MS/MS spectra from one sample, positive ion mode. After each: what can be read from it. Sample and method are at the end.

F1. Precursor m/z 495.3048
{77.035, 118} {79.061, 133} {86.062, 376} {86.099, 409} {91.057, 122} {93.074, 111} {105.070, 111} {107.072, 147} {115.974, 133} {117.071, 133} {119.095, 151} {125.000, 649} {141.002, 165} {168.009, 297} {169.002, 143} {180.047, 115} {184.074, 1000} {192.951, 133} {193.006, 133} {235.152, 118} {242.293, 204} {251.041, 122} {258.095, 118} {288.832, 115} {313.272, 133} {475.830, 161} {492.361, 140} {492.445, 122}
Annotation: By mass alone: 86.099 C5H12N+, 86.062 C4H8NO+. RT 285 s.

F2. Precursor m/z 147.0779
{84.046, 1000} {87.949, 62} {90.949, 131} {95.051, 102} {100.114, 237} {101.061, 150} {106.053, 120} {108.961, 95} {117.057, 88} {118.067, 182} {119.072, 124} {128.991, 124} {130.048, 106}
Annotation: Ion C5H11N2O3+, likely [M+H]+ of C5H10N2O3; structure open. RT 98 s.

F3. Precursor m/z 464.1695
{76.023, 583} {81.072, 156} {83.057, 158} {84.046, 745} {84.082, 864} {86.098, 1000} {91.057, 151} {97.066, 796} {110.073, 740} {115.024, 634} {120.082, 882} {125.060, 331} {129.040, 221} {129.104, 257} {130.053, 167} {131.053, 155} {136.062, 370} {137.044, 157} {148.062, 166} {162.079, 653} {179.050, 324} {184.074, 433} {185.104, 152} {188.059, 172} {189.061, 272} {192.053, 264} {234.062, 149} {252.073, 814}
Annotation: By mass alone: 86.098 C5H12N+, 84.082 C5H10N+, 81.072 C6H9+. RT 137 s.

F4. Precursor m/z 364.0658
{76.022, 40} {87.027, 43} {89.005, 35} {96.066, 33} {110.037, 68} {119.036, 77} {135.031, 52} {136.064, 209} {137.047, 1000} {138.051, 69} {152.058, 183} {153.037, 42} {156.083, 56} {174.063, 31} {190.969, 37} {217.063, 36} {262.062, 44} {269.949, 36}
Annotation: Best ion formula, uncertain: C10H15N5O8P+. Confidence 0.66. RT 48 s.

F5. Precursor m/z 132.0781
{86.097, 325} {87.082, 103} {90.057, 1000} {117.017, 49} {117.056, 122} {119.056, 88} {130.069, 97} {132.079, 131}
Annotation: [M+H]+ of C4H9N3O2; probably Creatine, CN(CC(=O)O)C(=N)N or a near isomer. Class: Carboxylic acids and derivatives. Confidence 0.89. RT 116 s.
Ranked candidates for C4H9N3O2 [M+H]+: Creatine, CN(CC(=O)O)C(=N)N 46% | something else 54%
Assigned peaks: 132.079 C4H10N3O2+ (precursor) | 90.057 C3H8NO2+ (loss of CH2N2)

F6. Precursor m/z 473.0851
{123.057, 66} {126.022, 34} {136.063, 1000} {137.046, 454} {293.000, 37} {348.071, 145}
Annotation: Candidate ion formulas, none certain: C18H21N2O11S+ 0.14. RT 28 s.

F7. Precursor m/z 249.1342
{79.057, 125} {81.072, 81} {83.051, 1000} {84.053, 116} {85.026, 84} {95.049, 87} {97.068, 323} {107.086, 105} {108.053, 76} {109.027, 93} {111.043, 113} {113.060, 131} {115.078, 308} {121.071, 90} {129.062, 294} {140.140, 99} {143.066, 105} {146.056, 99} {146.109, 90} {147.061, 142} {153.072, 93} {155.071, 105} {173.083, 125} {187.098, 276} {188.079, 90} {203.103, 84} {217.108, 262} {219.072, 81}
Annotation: Best ion formula, uncertain: C11H21O6+. This scan alone may not settle the call. Confidence 0.79. RT 148 s.
Ranked candidates for C11H20O6 [M+H]+: 6-O-[2-(2-hydroxyethoxy)ethyl] 1-O-methyl hexanedioate, COC(=O)CCCCC(=O)OCCOCCO (in silico) 7% | CCOC1(C)OC2C(C)OC(OC)C(O)C2O1 4% | something else 89%
Assigned peaks: 217.108 C10H17O5+ (loss of CH4O) | 187.098 C9H15O4+ (loss of C2H6O2) | 173.083 C8H13O4+ (loss of C3H8O2) | 155.071 C8H11O3+ (loss of C3H10O3) | 115.078 C6H11O2+ | 113.060 C6H9O2+ | 107.086 C8H11+ | 95.049 C6H7O+ | 83.051 C5H7O+ | 81.072 C6H9+ | 79.057 C6H7+

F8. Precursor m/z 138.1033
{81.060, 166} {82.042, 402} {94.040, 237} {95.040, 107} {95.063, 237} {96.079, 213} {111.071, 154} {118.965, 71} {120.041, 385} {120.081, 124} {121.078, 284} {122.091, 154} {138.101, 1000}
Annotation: Mass differences fit NH3 to 121.078, C4H8 to 82.042. By mass alone: 95.063 C5H7N2+. RT 333 s.

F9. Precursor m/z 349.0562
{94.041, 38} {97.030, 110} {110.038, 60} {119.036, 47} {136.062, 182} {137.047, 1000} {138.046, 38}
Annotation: Tentatively Inosine-5'-monophosphate, O=c1nc[nH]c2c1ncn2C1OC(COP(=O)(O)O)C(O)C1O (C10H13N4O8P, [M+H]+). Class: Purine nucleotides. Confidence 0.65. RT 126 s.
Ranked candidates for C10H13N4O8P [M+H]+: Inosine-5'-monophosphate, O=c1nc[nH]c2c1ncn2C1OC(COP(=O)(O)O)C(O)C1O 65% | something else 35%
Assigned peaks: 136.062 C4H10NO4+ | 97.030 C5H5O2+

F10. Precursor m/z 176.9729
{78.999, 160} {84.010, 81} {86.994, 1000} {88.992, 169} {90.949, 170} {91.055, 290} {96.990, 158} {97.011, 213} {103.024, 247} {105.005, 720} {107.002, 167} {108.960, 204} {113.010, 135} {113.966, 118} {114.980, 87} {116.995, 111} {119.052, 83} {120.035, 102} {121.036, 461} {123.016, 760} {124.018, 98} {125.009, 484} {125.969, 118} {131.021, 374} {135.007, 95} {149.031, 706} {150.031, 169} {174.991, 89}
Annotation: By mass alone: 84.010 C3H2NO2+. RT 14 s.

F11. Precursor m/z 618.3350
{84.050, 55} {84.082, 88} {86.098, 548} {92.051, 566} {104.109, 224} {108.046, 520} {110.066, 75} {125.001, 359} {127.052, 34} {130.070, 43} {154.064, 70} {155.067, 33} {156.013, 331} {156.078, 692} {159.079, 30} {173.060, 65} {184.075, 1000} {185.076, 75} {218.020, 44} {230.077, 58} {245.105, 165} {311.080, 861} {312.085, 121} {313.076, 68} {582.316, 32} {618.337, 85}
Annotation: Tentatively the lipid PC 22:4;O2 (C30H52NO10P, [M+H]+). Confidence 0.62. RT 156 s.
Assigned peaks: 313.076 C17H13O6+ | 245.105 C11H17O6+ | 184.075 C5H15NO4P+ | 154.064 C4H13NO3P+ | 125.001 C2H6O4P+ | 108.046 C6H6NO+ | 104.109 C5H14NO+ | 92.051 C6H6N+ | 86.098 C5H12N+ | 84.082 C5H10N+

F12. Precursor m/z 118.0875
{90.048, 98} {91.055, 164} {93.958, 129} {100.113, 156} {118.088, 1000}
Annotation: Best ion formula, uncertain: C5H12NO2+. RT 105 s.

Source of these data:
Organism or sample type: Mus musculus
Acquired on: maXis
Material: heart tissue
Health: uninfected control
Title: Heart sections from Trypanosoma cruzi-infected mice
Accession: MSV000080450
